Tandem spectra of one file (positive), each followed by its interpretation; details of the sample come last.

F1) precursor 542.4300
69.0703 39 [C5H9+]
83.0857 24 [C6H11+]
89.0598 100 [C4H9O2+]
95.0856 15 [C7H11+]
97.1013 26 [C7H13+]
109.1012 14 [C8H13+]
111.1169 23 [C8H15+]
133.0860 71 [C6H13O3+]
177.1125 20 [C8H17O4+]
327.2012 17 [C14H31O8+]
Annotation: C27H60NO9+; most likely C27H56O9 as [M+NH4]+. No structure assigned. Class: Organooxygen compounds. Observed at 3.5 min.
Structure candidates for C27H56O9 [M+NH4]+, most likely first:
- 0.09 CCCCCCCCCCCC(O)COCCOCCOCCOCCOCCOCCOCCO (in silico)
- 0.05 CCCCCCCCCCCCOCOCCOCCOCCOCCOCCOCCOCCO
- 0.86 not listed

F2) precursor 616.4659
57.0340 6 [C3H5O+]
59.0496 100 [C3H7O+]
60.0530 2
99.0804 2
115.0754 4 [C6H11O2+]
117.0910 36 [C6H13O2+]
175.1330 13 [C9H19O3+]
233.1747 4 [C12H25O4+]
447.3471 2
Annotation: Likely PPG (10), CC(O)COC(C)COC(C)COC(C)COC(C)COC(C)COC(C)COC(C)COC(C)COC(C)CO (C30H62O11, [M+NH4]+). Class: Organooxygen compounds. Observed at 3.5 min.
Structure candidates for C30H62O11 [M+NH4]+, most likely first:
- 0.81 PPG (10), CC(O)COC(C)COC(C)COC(C)COC(C)COC(C)COC(C)COC(C)COC(C)COC(C)CO
- 0.06 CC(O)COC(C)COC(C)COC(C)COC(C)COCC(C)OCC(C)OCC(C)OCC(C)OCC(C)O
- 0.13 not listed

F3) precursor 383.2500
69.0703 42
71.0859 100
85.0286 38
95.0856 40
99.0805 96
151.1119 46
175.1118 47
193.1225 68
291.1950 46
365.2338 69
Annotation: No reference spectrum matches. No formula scored well. Fragments with one fitting formula: 95.0856 C7H11+, 85.0286 C4H5O2+, 71.0859 C5H11+, 69.0703 C5H9+. Observed at 3.5 min.

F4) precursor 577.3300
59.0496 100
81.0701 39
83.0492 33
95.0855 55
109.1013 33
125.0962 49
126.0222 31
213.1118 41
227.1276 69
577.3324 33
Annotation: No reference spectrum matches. Ranked ion formulas (unconfirmed): C32H50O7P+ (100% of fragment height). Fragments with one fitting formula: 109.1013 C8H13+, 95.0855 C7H11+, 81.0701 C6H9+, 59.0496 C3H7O+. Observed at 3.5 min.

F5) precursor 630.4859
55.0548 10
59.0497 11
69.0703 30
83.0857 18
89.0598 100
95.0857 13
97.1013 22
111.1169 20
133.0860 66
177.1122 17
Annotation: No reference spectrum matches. No formula scored well. Fragments with one fitting formula: 111.1169 C8H15+, 97.1013 C7H13+, 95.0857 C7H11+, 89.0598 C4H9O2+, 83.0857 C6H11+, 69.0703 C5H9+, 59.0497 C3H7O+, 55.0548 C4H7+. Observed at 3.5 min.

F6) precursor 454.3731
57.0704 14 [C4H9+]
69.0702 41 [C5H9+]
83.0857 25 [C6H11+]
89.0598 100 [C4H9O2+]
97.1012 29 [C7H13+]
111.1169 32 [C8H15+]
125.1326 14 [C9H17+]
133.0859 74 [C6H13O3+]
239.1490 50 [C10H23O6+]
419.3368 37 [C23H47O6+]
Annotation: C23H52NO7+; most likely C23H48O7 as [M+NH4]+. No structure assigned. Observed at 3.5 min.

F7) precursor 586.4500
69.0703 33 [C5H9+]
83.0857 19 [C6H11+]
89.0598 100 [C4H9O2+]
95.0856 13 [C7H11+]
97.1013 22 [C7H13+]
109.1013 13 [C8H13+]
111.1169 19 [C8H15+]
133.0860 69 [C6H13O3+]
177.1123 18 [C8H17O4+]
371.2274 12 [C16H35O9+]
Annotation: Tentatively CCCCCCCCCCCOCCOCCOCCOCCOCCOCCOCCOCCOCCO or a related isomer (C29H60O10, [M+NH4]+). Observed at 3.5 min.
Structure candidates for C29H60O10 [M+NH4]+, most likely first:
- 0.11 CCCCCCCCCCCC(O)COCCOCCOCCOCCOCCOCCOCCOCCO (in silico)
- 0.05 CCCCCCCCCCCOCCOCCOCCOCCOCCOCCOCCOCCOCCO
- 0.84 not listed

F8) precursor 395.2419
89.0598 17 [C4H9O2+]
93.0700 11 [C7H9+]
95.0855 11 [C7H11+]
99.0441 15 [C5H7O2+]
107.0855 14 [C8H11+]
113.0598 28 [C6H9O2+]
125.0962 23 [C8H13O+]
127.1119 11 [C8H15O+]
211.1694 68 [C13H23O2+]
395.2410 100 [precursor]
Annotation: Tentative composition C20H36NaO6+. Another ion of the same compound would help confirm this. Observed at 3.5 min.

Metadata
Organism or sample type: Homo sapiens
Mass spectrometer: Q Exactive
Time: day 2
Material: feces
Method: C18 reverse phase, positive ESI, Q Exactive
Extract: ethanol-water (9:1)
